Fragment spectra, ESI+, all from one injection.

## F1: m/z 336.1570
60.0449 / 60 <C2H6NO+>, 70.0656 / 92 <C4H8N+>, 72.0812 / 266 <C4H10N+>, 74.0605 / 35, 84.0445 / 41 <C4H6NO+>, 84.0811 / 62 <C5H10N+>, 86.0966 / 148 <C5H12N+>, 87.0555 / 98 <C3H7N2O+>, 104.0530 / 69, 114.0915 / 81 <C6H12NO+>, 116.0707 / 64 <C5H10NO2+>, 120.0809 / 73, 122.0602 / 78 <C7H8NO+>, 127.0504 / 46 <C5H7N2O2+>, 129.1021 / 32, 133.0320 / 50, 150.0586 / 193, 155.0453 / 32, 155.1179 / 33, 158.0816 / 42 <C7H12NO3+>, 159.1131 / 1000 <C7H15N2O2+>, 160.1168 / 79, 172.0719 / 37, 173.1290 / 32, 187.1079 / 227 <C8H15N2O3+>, 235.1442 / 48 <C13H19N2O2+>, 281.1494 / 239 <C14H21N2O4+ loss of C2HNO>, 282.1532 / 49
Result: Likely formula C16H21N3O5 ([M+H]+, ion C16H22N3O5+). Class: Carboxylic acids and derivatives. A better scan would help confirm this. RT = 1.0 min.
Chance of each structure for C16H21N3O5 [M+H]+: 0.39 Gly-Tyr-Pro, NCC(=O)NC(Cc1ccc(O)cc1)C(=O)N1CCCC1C(=O)O; 0.61 something else

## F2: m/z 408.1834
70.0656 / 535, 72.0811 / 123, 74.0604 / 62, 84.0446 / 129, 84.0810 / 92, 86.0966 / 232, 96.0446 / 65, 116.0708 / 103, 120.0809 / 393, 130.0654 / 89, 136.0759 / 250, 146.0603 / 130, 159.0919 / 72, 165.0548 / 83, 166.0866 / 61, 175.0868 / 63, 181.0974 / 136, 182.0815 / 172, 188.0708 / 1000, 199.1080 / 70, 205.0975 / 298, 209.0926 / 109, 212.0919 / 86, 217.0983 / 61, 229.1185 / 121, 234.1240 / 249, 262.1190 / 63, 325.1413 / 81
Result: Fragments with one fitting formula: 130.0654 C9H8N+, 116.0708 C5H10NO2+, 86.0966 C5H12N+, 84.0810 C5H10N+, 84.0446 C4H6NO+, 74.0604 C3H8NO+, 72.0811 C4H10N+, 70.0656 C4H8N+. No confident formula. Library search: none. RT = 1.0 min

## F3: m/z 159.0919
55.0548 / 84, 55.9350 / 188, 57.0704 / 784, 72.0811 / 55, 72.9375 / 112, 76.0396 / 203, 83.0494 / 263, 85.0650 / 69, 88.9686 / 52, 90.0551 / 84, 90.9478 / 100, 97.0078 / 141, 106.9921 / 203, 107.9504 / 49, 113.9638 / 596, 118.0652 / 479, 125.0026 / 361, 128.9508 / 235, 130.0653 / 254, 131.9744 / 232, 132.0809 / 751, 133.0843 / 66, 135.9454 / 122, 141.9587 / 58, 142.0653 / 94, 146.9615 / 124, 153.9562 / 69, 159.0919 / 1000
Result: Ion formula C10H11N2+; adduct and structure open. RT = 1.0 min

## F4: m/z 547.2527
70.0655 / 96 <C4H8N+>, 72.0812 / 283 <C4H10N+>, 74.0603 / 57 <C3H8NO+>, 84.0446 / 64 <C4H6NO+>, 86.0966 / 443 <C5H12N+>, 87.0555 / 326 <C3H7N2O+>, 101.0711 / 82 <C4H9N2O+>, 102.0553 / 74 <C4H8NO2+>, 110.0715 / 1000 <C5H8N3+>, 116.0707 / 201 <C5H10NO2+>, 138.0664 / 109 <C6H8N3O+>, 143.1183 / 83 <C7H15N2O+>, 159.0770 / 62 <C6H11N2O3+>, 164.1185 / 272 <C9H14N3+>, 173.1287 / 283 <C8H17N2O2+>, 187.0716 / 61, 188.0712 / 111 <C11H10NO2+>, 192.1130 / 63 <C10H14N3O+>, 200.1396 / 80 <C9H18N3O2+>, 201.1235 / 258 <C9H17N2O3+>, 209.1401 / 734, 210.1438 / 91, 229.1194 / 70, 229.1549 / 121 <C11H21N2O3+>, 237.1350 / 558, 287.0984 / 70 <C10H15N4O6+>, 348.1676 / 105, 547.2512 / 67 <C25H35N6O8+ precursor>
Result: Likely formula C25H34N6O8 ([M+H]+, ion C25H35N6O8+). A better scan would help confirm this. RT = 1.0 min.
Chance of each structure for C25H34N6O8 [M+H]+: 0.11 CC(C)C(NC(=O)C(N)Cc1cnc[nH]1)C(=O)NC(CCC(=O)O)C(=O)NC(Cc1ccc(O)cc1)C(=O)O (in silico); 0.89 something else

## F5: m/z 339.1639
60.0450 / 101 <C2H6NO+>, 70.0655 / 165 <C4H8N+>, 72.0811 / 157 <C4H10N+>, 74.0604 / 76 <C3H8NO+>, 84.0446 / 95 <C4H6NO+>, 84.0810 / 188 <C5H10N+>, 86.0966 / 234 <C5H12N+>, 88.0396 / 56 <C3H6NO2+>, 102.0551 / 119 <C4H8NO2+>, 110.0714 / 83 <C5H8N3+>, 120.0809 / 695, 121.0842 / 62, 129.0660 / 72 <C5H9N2O2+>, 129.1024 / 77 <C6H13N2O+>, 130.0863 / 61 <C6H12NO2+>, 136.0757 / 53 <C8H10NO+>, 147.0766 / 151 <C5H11N2O3+>, 159.1128 / 126 <C7H15N2O2+>, 166.0865 / 245 <C9H12NO2+>, 175.0723 / 122, 191.1180 / 223 <C11H15N2O+>, 197.0898 / 170 <C7H14N2NaO3+>, 226.0803 / 842 <C7H13N3NaO4+>, 227.0638 / 119 <C7H12N2NaO5+>, 235.1077 / 90 <C12H15N2O3+>, 241.1160 / 222 <C9H18N2NaO4+ loss of C4H6N2O>, 296.1574 / 156 <C12H23N3NaO4+ loss of HNCO>, 339.1643 / 1000 <C13H24N4NaO5+ precursor>
Result: Likely formula C13H24N4O5 ([M+Na]+, ion C13H24N4NaO5+). RT = 1.0 min

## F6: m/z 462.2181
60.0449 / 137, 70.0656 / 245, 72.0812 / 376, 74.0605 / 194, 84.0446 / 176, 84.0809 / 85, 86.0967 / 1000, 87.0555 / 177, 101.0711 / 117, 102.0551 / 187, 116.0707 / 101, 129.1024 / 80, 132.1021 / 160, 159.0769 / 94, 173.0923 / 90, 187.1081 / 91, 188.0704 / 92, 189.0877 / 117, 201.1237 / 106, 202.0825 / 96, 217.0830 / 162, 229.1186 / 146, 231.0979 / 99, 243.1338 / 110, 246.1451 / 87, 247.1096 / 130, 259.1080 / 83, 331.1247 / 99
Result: Fragments with one fitting formula: 116.0707 C5H10NO2+, 102.0551 C4H8NO2+, 101.0711 C4H9N2O+, 87.0555 C3H7N2O+, 86.0967 C5H12N+, 84.0809 C5H10N+, 84.0446 C4H6NO+, 74.0605 C3H8NO+, 72.0812 C4H10N+, 70.0656 C4H8N+, 60.0449 C2H6NO+. No confident formula. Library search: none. RT = 1.1 min

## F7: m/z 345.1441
70.0656 / 81 <C4H8N+>, 72.0812 / 540 <C4H10N+>, 84.0446 / 78 <C4H6NO+>, 84.0810 / 47 <C5H10N+>, 86.0966 / 128 <C5H12N+>, 102.0551 / 75 <C4H8NO2+>, 116.0707 / 86 <C5H10NO2+>, 118.0864 / 484 <C5H12NO2+>, 119.0492 / 58 <C8H7O+>, 129.1023 / 33, 136.0759 / 1000 <C8H10NO+>, 137.0793 / 83, 138.0917 / 33, 156.1022 / 36, 165.0548 / 32, 182.0814 / 57 <C9H12NO3+>, 183.1130 / 427 <C9H15N2O2+>, 201.1236 / 388, 211.1080 / 93 <C10H15N2O3+>, 229.1187 / 92 <C10H17N2O4+>
Result: Tentatively Tyr-Tyr, NC(Cc1ccc(O)cc1)C(=O)NC(Cc1ccc(O)cc1)C(=O)O or a related isomer (C18H20N2O5, [M+H]+). Class: Carboxylic acids and derivatives. RT = 1.1 min.
Chance of each structure for C18H20N2O5 [M+H]+: 0.70 Tyr-Tyr, NC(Cc1ccc(O)cc1)C(=O)NC(Cc1ccc(O)cc1)C(=O)O; 0.30 something else

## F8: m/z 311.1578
60.0449 / 39 <C2H6NO+>, 70.0655 / 189 <C4H8N+>, 72.0811 / 58 <C4H10N+>, 73.0287 / 27 <C3H5O2+>, 84.0810 / 258 <C5H10N+>, 86.0966 / 120 <C5H12N+>, 89.0599 / 32 <C4H9O2+>, 110.0715 / 26, 116.0707 / 67 <C5H10NO2+>, 120.0810 / 55, 126.0915 / 53 <C7H12NO+>, 130.0865 / 126 <C6H12NO2+>, 140.0705 / 237 <C7H10NO2+>, 154.0866 / 35 <C8H12NO2+>, 155.0428 / 55, 166.0862 / 28 <C9H12NO2+>, 169.1337 / 152 <C9H17N2O+>, 197.1287 / 93 <C10H17N2O2+>, 199.0693 / 94, 211.1056 / 173, 212.1089 / 24, 224.1288 / 23 <C12H18NO3+ loss of C3H5NO2>, 248.1279 / 25 <C14H18NO3+ loss of CH5NO2>, 268.1268 / 44, 269.1495 / 55 <C13H21N2O4+ loss of C2H2O>, 276.1237 / 31 <C15H18NO4+ loss of H2O + NH3>, 294.1328 / 39 <C15H20NO5+ loss of NH3>, 311.1592 / 1000 <C15H23N2O5+ precursor>
Result: Ion formula probably C15H23N2O5+. RT = 1.1 min

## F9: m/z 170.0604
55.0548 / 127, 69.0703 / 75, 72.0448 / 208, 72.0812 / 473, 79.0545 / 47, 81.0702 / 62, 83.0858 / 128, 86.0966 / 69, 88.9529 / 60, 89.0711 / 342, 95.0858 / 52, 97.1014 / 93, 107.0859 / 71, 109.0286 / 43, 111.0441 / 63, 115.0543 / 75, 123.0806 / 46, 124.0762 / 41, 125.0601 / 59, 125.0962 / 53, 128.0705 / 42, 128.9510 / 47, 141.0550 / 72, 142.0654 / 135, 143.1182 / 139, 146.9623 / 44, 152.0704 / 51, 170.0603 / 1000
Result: Ion formula probably C11H8NO+. This ion alone may not settle the call. RT = 1.1 min

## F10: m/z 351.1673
70.0655 / 113 <C4H8N+>, 72.0812 / 352 <C4H10N+>, 74.0604 / 98 <C3H8NO+>, 75.0556 / 242 <C2H7N2O+>, 84.0446 / 133 <C4H6NO+>, 84.0810 / 87 <C5H10N+>, 86.0966 / 248 <C5H12N+>, 101.0711 / 118 <C4H9N2O+>, 116.0708 / 109 <C5H10NO2+>, 120.0809 / 1000, 129.0660 / 94 <C5H9N2O2+>, 129.1023 / 86 <C6H13N2O+>, 130.0502 / 63 <C5H8NO3+>, 136.0759 / 216 <C8H10NO+>, 148.0606 / 171 <C5H10NO4+>, 150.0586 / 93, 152.0345 / 78 <C7H6NO3+>, 169.0609 / 152 <C7H9N2O3+>, 173.1287 / 844 <C8H17N2O2+>, 174.1324 / 70, 177.1025 / 459 <C10H13N2O+>, 186.0878 / 139 <C7H12N3O3+>, 201.1235 / 211 <C9H17N2O3+>, 205.0979 / 100 <C11H13N2O2+>, 219.1498 / 272 <C13H19N2O+>, 234.1241 / 96 <C12H16N3O2+>, 247.1440 / 68 <C14H19N2O2+>, 249.1597 / 77 <C14H21N2O2+>
Result: Tentatively Gly-Gln-Phe, NCC(=O)NC(CCC(N)=O)C(=O)NC(Cc1ccccc1)C(=O)O or a related isomer (C16H22N4O5, [M+H]+). A better scan would help confirm this. RT = 1.1 min.
Chance of each structure for C16H22N4O5 [M+H]+: 0.33 Gly-Gln-Phe, NCC(=O)NC(CCC(N)=O)C(=O)NC(Cc1ccccc1)C(=O)O; 0.03 Gly-Phe-Gln, NCC(=O)NC(Cc1ccccc1)C(=O)NC(CCC(N)=O)C(=O)O; 0.64 something else

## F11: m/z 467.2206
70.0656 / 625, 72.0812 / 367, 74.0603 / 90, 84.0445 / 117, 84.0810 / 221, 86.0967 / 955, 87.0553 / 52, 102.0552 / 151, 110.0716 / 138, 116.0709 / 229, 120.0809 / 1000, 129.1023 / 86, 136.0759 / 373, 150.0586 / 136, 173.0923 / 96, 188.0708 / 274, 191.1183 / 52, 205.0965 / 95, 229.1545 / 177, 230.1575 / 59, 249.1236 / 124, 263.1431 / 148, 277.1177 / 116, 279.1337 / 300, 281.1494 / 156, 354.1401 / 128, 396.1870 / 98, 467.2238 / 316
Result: Fragments with one fitting formula: 116.0709 C5H10NO2+, 102.0552 C4H8NO2+, 87.0553 C3H7N2O+, 86.0967 C5H12N+, 84.0810 C5H10N+, 84.0445 C4H6NO+, 74.0603 C3H8NO+, 72.0812 C4H10N+, 70.0656 C4H8N+. Candidate ion formulas, none certain: C23H35N2O6S+ 0.41. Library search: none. RT = 1.1 min

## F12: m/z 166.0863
84.9599 / 963, 102.9704 / 191, 105.0337 / 176 <C7H5O+ loss of C2H7NO>, 120.0810 / 1000, 120.9809 / 70, 121.0843 / 91, 125.9865 / 41, 131.0493 / 35, 143.9970 / 77, 166.0862 / 56 <C9H12NO2+ precursor>
Result: [M+H]+ of C9H11NO2, probably Phenylalanine, NC(Cc1ccccc1)C(=O)O. RT = 1.2 min.
Chance of each structure for C9H11NO2 [M+H]+: 0.82 Phenylalanine, NC(Cc1ccccc1)C(=O)O; 0.18 something else

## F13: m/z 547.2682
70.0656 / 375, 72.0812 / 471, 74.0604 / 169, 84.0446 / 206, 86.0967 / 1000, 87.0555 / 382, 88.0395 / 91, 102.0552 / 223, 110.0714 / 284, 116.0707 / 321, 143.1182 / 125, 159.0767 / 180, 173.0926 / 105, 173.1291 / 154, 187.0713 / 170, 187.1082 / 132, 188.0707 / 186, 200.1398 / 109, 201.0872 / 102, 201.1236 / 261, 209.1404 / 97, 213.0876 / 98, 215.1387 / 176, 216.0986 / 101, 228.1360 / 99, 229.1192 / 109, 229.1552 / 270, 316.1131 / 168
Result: Fragments with one fitting formula: 116.0707 C5H10NO2+, 102.0552 C4H8NO2+, 88.0395 C3H6NO2+, 87.0555 C3H7N2O+, 86.0967 C5H12N+, 84.0446 C4H6NO+, 74.0604 C3H8NO+, 72.0812 C4H10N+, 70.0656 C4H8N+. No confident formula. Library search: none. RT = 1.2 min

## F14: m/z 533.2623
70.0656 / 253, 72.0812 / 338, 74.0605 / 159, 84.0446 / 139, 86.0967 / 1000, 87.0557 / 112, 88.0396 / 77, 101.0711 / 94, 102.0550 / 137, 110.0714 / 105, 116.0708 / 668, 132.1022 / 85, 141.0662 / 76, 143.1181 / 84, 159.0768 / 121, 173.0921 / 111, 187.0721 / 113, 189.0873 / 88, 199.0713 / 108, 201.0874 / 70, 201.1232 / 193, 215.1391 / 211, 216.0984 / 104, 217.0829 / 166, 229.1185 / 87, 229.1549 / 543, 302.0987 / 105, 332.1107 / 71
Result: Fragments with one fitting formula: 116.0708 C5H10NO2+, 102.0550 C4H8NO2+, 101.0711 C4H9N2O+, 88.0396 C3H6NO2+, 87.0557 C3H7N2O+, 86.0967 C5H12N+, 84.0446 C4H6NO+, 74.0605 C3H8NO+, 72.0812 C4H10N+, 70.0656 C4H8N+. No confident formula. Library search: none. RT = 1.2 min

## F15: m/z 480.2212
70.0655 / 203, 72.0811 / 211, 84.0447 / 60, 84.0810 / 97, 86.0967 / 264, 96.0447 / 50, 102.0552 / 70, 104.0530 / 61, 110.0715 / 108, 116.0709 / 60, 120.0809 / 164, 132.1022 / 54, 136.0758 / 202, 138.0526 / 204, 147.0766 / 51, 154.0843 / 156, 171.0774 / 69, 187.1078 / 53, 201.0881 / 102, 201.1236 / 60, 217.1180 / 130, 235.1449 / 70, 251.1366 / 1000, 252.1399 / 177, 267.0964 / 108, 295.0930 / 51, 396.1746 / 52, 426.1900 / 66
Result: Fragments with one fitting formula: 116.0709 C5H10NO2+, 102.0552 C4H8NO2+, 86.0967 C5H12N+, 84.0810 C5H10N+, 84.0447 C4H6NO+, 72.0811 C4H10N+, 70.0655 C4H8N+. No confident formula. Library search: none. RT = 1.2 min

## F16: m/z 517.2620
70.0655 / 446 <C4H8N+>, 72.0811 / 582 <C4H10N+>, 84.0448 / 136 <C4H6NO+>, 84.0810 / 121 <C5H10N+>, 86.0966 / 1000 <C5H12N+>, 87.0556 / 78 <C3H7N2O+>, 101.0710 / 145 <C4H9N2O+>, 102.0553 / 136 <C4H8NO2+>, 116.0707 / 738 <C5H10NO2+>, 129.1019 / 88 <C6H13N2O+>, 133.0611 / 103 <C4H9N2O3+>, 143.1181 / 143 <C7H15N2O+>, 159.0766 / 91 <C6H11N2O3+>, 171.1127 / 90 <C8H15N2O2+>, 173.0924 / 114 <C7H13N2O3+>, 173.1289 / 77 <C8H17N2O2+>, 183.1129 / 81 <C9H15N2O2+>, 187.0720 / 110, 187.1083 / 78 <C8H15N2O3+>, 201.0868 / 88 <C8H13N2O4+>, 201.1232 / 164 <C9H17N2O3+>, 215.1398 / 168 <C10H19N2O3+>, 229.1182 / 81, 229.1551 / 642 <C11H21N2O3+>, 244.0934 / 82 <C9H14N3O5+>, 272.1245 / 149 <C11H18N3O5+>, 289.1159 / 232, 315.1295 / 76 <C12H19N4O6+>
Result: Ion formula probably C21H37N6O9+. This spectrum alone may not be enough to confirm it. RT = 1.2 min

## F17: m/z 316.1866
60.0450 / 133 <C2H6NO+>, 70.0656 / 1000 <C4H8N+>, 71.0689 / 47, 72.0812 / 174 <C4H10N+>, 84.0447 / 48 <C4H6NO+>, 84.0810 / 81 <C5H10N+>, 86.0966 / 431 <C5H12N+>, 101.0712 / 67 <C4H9N2O+>, 105.0337 / 148 <C7H5O+>, 110.0716 / 36, 116.0707 / 122 <C5H10NO2+>, 129.0658 / 40 <C5H9N2O2+>, 129.1026 / 58 <C6H13N2O+>, 132.1021 / 145 <C6H14NO2+>, 143.1183 / 68 <C7H15N2O+>, 149.0600 / 865 <C9H9O2+>, 150.0634 / 115, 157.0975 / 614 <C7H13N2O2+>, 159.1130 / 87 <C7H15N2O2+>, 173.1288 / 50 <C8H17N2O2+>, 185.0923 / 367 <C8H13N2O3+>, 189.1236 / 101 <C8H17N2O3+>, 204.0640 / 35, 228.1596 / 59 <C12H22NO3+ loss of C2H4N2O2>, 229.1550 / 582 <C11H21N2O3+ loss of C3H5NO2>, 230.1587 / 75, 244.1661 / 40 <C11H22N3O3+ loss of C3H4O2>, 316.1865 / 178 <C14H26N3O5+ precursor>
Result: Tentatively Ser-Pro-Ile, CCC(C)C(NC(=O)C1CCCN1C(=O)C(N)CO)C(=O)O or a related isomer (C14H25N3O5, [M+H]+). RT = 1.2 min.
Chance of each structure for C14H25N3O5 [M+H]+: 0.14 Ser-Pro-Ile, CCC(C)C(NC(=O)C1CCCN1C(=O)C(N)CO)C(=O)O; 0.86 something else

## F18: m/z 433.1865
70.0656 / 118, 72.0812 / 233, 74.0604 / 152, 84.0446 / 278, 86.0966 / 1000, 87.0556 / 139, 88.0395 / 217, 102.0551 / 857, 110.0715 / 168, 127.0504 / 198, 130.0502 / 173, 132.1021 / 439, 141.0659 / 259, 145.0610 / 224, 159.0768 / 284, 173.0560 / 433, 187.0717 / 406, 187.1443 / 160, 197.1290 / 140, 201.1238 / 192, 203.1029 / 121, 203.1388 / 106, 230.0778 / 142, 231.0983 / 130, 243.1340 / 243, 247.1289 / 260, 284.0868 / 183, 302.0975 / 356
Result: Fragments with one fitting formula: 130.0502 C5H8NO3+, 102.0551 C4H8NO2+, 88.0395 C3H6NO2+, 87.0556 C3H7N2O+, 86.0966 C5H12N+, 84.0446 C4H6NO+, 74.0604 C3H8NO+, 72.0812 C4H10N+, 70.0656 C4H8N+. No confident formula. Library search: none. RT = 1.2 min

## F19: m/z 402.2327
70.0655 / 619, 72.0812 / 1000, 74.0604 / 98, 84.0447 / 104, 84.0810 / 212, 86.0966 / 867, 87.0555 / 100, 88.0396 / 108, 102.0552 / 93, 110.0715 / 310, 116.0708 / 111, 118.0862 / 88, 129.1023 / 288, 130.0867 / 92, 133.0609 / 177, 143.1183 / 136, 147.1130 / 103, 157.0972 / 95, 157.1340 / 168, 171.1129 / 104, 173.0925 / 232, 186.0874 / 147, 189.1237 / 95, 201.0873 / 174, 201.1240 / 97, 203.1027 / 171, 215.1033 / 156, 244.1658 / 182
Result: Fragments with one fitting formula: 118.0862 C5H12NO2+, 116.0708 C5H10NO2+, 102.0552 C4H8NO2+, 88.0396 C3H6NO2+, 87.0555 C3H7N2O+, 86.0966 C5H12N+, 84.0810 C5H10N+, 84.0447 C4H6NO+, 74.0604 C3H8NO+, 72.0812 C4H10N+, 70.0655 C4H8N+. No confident formula. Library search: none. RT = 1.2 min

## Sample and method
Sample origin: Mus musculus
MS platform: Q Exactive
Strain: C57BL/6N
Material: feces
Method: C18 UHPLC, Q Exactive, positive mode
Title: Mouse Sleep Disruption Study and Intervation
